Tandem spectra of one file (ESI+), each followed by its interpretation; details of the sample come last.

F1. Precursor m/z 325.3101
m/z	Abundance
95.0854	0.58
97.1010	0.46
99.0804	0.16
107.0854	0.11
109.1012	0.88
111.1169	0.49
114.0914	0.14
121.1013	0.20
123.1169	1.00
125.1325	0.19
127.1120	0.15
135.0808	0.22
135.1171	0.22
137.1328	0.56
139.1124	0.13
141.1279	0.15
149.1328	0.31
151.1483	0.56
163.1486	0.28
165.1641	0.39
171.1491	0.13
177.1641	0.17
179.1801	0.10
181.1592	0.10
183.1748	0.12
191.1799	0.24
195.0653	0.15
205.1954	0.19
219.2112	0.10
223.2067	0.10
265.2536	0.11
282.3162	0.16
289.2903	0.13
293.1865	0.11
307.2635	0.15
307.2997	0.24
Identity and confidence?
Small ions: 165.1641 C12H21+, 151.1483 C11H19+, 137.1328 C10H17+, 123.1169 C9H15+, 111.1169 C8H15+, 109.1012 C8H13+, 97.1010 C7H13+, 95.0854 C7H11+. No confident formula. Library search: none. Observed at 21.9 min.

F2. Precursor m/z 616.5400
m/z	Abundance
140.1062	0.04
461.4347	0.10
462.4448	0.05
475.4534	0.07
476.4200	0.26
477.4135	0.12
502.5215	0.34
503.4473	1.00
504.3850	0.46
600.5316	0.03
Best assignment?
Reads as inorganic or metal-containing ion. A better scan would help confirm this. Estimated probability 0.60. Observed at 22.0 min.

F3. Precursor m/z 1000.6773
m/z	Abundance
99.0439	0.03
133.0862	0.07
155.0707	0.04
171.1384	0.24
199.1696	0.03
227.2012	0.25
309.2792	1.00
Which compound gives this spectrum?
Small ions: 171.1384 C10H19O2+, 133.0862 C6H13O3+. No confident formula. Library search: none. Observed at 22.0 min.

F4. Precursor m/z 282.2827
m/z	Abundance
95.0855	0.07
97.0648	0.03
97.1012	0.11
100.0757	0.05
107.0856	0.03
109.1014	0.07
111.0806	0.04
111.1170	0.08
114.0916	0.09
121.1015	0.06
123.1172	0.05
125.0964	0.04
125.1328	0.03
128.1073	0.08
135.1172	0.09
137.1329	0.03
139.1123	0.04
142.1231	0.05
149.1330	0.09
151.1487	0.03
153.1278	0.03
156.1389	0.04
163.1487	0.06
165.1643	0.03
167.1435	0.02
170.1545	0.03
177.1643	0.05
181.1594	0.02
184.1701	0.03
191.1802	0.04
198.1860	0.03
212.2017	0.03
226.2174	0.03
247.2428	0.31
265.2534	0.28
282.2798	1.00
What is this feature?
No confident formula. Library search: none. Observed at 22.1 min.

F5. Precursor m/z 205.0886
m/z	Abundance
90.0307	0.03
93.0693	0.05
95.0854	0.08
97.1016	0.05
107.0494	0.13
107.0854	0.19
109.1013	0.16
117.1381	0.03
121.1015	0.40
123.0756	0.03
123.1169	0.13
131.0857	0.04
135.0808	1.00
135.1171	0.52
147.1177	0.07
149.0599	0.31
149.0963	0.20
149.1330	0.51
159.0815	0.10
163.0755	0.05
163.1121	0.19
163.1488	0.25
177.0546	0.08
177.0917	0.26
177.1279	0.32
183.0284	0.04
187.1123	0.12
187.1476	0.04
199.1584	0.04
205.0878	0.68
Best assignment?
Small ions: 123.1169 C9H15+, 109.1013 C8H13+, 97.1016 C7H13+, 95.0854 C7H11+. No confident formula. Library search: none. Observed at 22.1 min.

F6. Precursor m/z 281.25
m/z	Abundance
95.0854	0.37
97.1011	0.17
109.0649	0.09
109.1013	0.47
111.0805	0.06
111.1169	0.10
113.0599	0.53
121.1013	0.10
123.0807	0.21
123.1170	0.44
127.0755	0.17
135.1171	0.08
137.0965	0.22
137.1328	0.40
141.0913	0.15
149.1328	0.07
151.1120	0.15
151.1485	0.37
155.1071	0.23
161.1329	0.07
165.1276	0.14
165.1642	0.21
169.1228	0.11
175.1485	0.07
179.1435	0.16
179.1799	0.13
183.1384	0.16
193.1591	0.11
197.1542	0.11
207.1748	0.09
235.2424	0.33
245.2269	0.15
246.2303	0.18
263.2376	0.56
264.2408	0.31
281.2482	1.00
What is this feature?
No confident formula. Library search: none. Observed at 22.2 min.

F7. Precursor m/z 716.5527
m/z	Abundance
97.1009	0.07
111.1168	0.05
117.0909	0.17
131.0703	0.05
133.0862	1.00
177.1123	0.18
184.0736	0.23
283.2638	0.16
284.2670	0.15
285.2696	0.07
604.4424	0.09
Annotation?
Small ions: 133.0862 C6H13O3+, 97.1009 C7H13+. No confident formula. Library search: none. Observed at 22.2 min.

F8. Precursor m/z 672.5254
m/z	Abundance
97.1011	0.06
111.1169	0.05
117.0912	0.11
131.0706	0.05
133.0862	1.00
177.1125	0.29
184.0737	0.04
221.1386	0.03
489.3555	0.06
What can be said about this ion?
Small ions: 133.0862 C6H13O3+, 97.1011 C7H13+. No confident formula. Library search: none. Observed at 22.4 min.

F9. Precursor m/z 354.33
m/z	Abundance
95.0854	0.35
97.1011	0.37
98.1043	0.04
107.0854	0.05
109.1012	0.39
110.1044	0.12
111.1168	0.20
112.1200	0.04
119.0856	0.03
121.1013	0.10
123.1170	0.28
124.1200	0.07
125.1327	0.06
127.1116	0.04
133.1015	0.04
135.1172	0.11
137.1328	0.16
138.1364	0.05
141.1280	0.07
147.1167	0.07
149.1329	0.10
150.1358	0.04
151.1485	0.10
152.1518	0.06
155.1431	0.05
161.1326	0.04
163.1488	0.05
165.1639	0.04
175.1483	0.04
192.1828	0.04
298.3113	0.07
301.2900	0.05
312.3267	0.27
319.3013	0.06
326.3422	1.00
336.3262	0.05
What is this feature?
Small ions: 137.1328 C10H17+, 135.1172 C10H15+, 123.1170 C9H15+, 121.1013 C9H13+, 111.1168 C8H15+, 109.1012 C8H13+, 97.1011 C7H13+, 95.0854 C7H11+. No confident formula. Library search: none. Observed at 22.4 min.

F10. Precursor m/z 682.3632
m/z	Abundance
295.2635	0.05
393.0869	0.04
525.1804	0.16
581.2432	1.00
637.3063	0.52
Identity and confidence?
No confident formula. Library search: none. Observed at 22.5 min.

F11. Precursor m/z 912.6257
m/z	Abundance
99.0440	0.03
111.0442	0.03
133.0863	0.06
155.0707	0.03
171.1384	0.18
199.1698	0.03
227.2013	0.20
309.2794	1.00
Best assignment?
Small ions: 171.1384 C10H19O2+, 133.0863 C6H13O3+. No confident formula. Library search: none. Observed at 22.5 min.

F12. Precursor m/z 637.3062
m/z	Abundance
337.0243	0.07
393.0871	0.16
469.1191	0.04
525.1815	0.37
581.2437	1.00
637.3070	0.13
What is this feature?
No confident formula. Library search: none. Observed at 22.6 min.

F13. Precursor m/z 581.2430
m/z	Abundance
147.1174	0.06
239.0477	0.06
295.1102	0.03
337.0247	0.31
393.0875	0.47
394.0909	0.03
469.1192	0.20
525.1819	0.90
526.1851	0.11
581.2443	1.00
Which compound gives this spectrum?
Small ions: 147.1174 C11H15+. No confident formula. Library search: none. Observed at 22.8 min.

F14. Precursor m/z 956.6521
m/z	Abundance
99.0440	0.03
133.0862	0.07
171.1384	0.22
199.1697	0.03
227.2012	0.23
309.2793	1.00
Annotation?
Small ions: 171.1384 C10H19O2+, 133.0862 C6H13O3+. No confident formula. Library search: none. Observed at 22.8 min.

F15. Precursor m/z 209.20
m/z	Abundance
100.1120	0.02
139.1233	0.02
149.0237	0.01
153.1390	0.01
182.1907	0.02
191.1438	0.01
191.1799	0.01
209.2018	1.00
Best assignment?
Small ions: 153.1390 C9H17N2+, 139.1233 C8H15N2+, 100.1120 C6H14N+. No confident formula. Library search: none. Observed at 22.9 min.

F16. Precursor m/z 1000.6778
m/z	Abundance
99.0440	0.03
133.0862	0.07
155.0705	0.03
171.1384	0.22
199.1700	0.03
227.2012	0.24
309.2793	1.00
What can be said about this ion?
Small ions: 171.1384 C10H19O2+, 133.0862 C6H13O3+. No confident formula. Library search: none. Observed at 23.0 min.

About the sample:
Organism or sample type: Homo sapiens
Mass spectrometer: LTQ Orbitrap Velos
Preparation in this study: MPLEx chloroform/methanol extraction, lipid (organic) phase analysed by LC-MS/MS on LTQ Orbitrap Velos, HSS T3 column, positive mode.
Sample metadata: treatment: mock infection; extract: MPLEx chloroform phase (lipids); method: lipidomics, positive mode, HSS T3 column, LTQ Orbitrap Velos; material: primary human microvascular endothelial cells; time: 36 h
Project: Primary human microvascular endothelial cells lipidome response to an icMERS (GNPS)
Tags: omics, lipidomics, MERS-CoV
Accession: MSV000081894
